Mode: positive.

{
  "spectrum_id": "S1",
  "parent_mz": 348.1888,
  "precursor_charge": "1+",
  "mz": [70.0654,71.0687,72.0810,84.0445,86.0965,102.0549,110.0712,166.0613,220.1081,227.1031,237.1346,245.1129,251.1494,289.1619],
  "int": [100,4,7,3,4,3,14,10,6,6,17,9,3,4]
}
Fragments with one fitting formula: 72.0810 C4H10N+, 70.0654 C4H8N+. Often a marker: 70.0654 (proline immonium); isomers are possible. Retention time: 165 s.

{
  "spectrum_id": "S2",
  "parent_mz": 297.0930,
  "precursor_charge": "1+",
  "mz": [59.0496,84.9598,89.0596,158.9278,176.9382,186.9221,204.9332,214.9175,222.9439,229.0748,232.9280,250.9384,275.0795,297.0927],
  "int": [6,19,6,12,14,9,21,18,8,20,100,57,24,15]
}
Likely inorganic or metal-containing ion. Retention time: 173 s.

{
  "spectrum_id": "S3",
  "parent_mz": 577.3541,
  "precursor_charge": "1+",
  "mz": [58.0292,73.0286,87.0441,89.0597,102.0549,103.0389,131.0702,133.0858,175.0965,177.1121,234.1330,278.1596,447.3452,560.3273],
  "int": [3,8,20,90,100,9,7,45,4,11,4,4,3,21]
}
Best ion formula, uncertain: C24H53N2O13+. Another ion of the same compound would help confirm this. Retention time: 174 s.
Peak formulas, by exact mass: 560.3273 C24H50NO13+ loss of NH3; 177.1121 C8H17O4+; 131.0702 C6H11O3+; 103.0389 C4H7O3+; 102.0549 C4H8NO2+; 89.0597 C4H9O2+; 87.0441 C4H7O2+; 73.0286 C3H5O2+

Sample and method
Species: Homo sapiens
Mass spectrometer: Q Exactive
Study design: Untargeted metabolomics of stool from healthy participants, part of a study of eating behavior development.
Run details: method: C18 RP-UHPLC, Q Exactive, positive mode; material: stool; clinical group: healthy; extract: ethanol-water (9:1)
Title: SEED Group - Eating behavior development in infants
Tags: Metabolomics
